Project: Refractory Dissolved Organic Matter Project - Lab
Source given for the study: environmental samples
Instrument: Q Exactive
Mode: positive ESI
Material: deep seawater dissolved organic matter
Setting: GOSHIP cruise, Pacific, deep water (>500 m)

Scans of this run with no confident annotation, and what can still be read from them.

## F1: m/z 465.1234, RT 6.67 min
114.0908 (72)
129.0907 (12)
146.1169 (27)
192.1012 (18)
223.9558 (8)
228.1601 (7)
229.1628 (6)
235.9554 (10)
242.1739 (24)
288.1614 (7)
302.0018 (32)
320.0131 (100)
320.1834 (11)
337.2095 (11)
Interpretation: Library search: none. Formula: undetermined. Low-mass fragments fit 146.1169 C7H16NO2+, 129.0907 C7H13O2+, 114.0908 C6H12NO+.

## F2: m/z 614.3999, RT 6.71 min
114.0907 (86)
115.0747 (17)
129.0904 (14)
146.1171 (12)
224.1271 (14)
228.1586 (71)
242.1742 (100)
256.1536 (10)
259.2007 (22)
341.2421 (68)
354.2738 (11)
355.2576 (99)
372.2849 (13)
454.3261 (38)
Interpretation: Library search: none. Formula candidates: C31H56N3O9+ 0.20. Low-mass fragments fit 146.1171 C7H16NO2+, 129.0904 C7H13O2+, 115.0747 C6H11O2+, 114.0907 C6H12NO+.

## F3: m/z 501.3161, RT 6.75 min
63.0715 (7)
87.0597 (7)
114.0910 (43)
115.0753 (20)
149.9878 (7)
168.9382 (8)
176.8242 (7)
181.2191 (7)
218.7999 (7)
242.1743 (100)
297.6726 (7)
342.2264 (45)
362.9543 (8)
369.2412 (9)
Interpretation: Ion C25H45N2O8+, likely [M+H]+ of C25H44N2O8; structure open. A better scan would help confirm this. Confidence 0.90.
Annotated peaks: 369.2412 C24H33O3+ (loss of CH12N2O5) | 342.2264 C18H32NO5+ (loss of C7H13NO3) | 242.1743 C13H24NO3+ | 115.0753 C6H11O2+ | 114.0910 C6H12NO+

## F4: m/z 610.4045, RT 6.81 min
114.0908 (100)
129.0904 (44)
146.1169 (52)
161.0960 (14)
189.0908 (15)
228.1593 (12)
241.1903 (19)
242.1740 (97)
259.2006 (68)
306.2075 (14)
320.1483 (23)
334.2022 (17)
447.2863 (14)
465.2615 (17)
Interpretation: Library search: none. Formula candidates: C32H56N3O8+ 0.38. Low-mass fragments fit 146.1169 C7H16NO2+, 129.0904 C7H13O2+, 114.0908 C6H12NO+.

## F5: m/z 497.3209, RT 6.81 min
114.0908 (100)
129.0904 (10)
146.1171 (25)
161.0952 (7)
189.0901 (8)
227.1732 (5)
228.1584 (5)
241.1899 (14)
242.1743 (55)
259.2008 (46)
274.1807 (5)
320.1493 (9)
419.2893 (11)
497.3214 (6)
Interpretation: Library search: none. Formula: undetermined. Low-mass fragments fit 146.1171 C7H16NO2+, 129.0904 C7H13O2+, 114.0908 C6H12NO+.

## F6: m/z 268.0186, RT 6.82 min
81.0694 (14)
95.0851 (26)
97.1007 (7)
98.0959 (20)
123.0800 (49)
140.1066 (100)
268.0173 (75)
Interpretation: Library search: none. Formula: undetermined.

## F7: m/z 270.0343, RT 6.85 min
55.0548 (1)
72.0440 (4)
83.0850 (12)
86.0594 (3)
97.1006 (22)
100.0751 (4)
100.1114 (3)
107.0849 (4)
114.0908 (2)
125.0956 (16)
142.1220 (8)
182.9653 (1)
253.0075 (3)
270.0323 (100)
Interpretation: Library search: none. Formula candidates: C12H13ClNO2S+ 0.86. The first would be C12H12ClNO2S as [M+H]+. Assuming C12H13ClNO2S+: fragment formulas: 253.0075 C12H10ClO2S+, 182.9653 C8H4ClOS+, 107.0849 C8H11+, 100.0751 C5H10NO+, 86.0594 C4H8NO+, 83.0850 C6H11+, 72.0440 C3H6NO+, 55.0548 C4H7+. Neutral losses: NH3 to 253.0075.

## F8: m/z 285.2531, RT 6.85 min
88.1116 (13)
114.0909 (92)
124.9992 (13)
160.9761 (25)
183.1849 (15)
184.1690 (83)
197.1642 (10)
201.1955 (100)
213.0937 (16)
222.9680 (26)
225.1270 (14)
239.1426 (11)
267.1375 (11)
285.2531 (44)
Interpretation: Ion C16H33N2O2+, likely [M+H]+ of C16H32N2O2; structure open. Confidence 0.76.
Annotated peaks: 285.2531 precursor | 201.1955 C11H25N2O+ (loss of C5H8O) | 197.1642 C11H21N2O+ (loss of C5H12O) | 184.1690 C11H22NO+ (loss of C5H11NO) | 183.1849 C11H23N2+ (loss of C5H10O2) | 114.0909 C6H12NO+ (loss of C10H21NO) | 88.1116 C5H14N+ (loss of C11H19NO2)
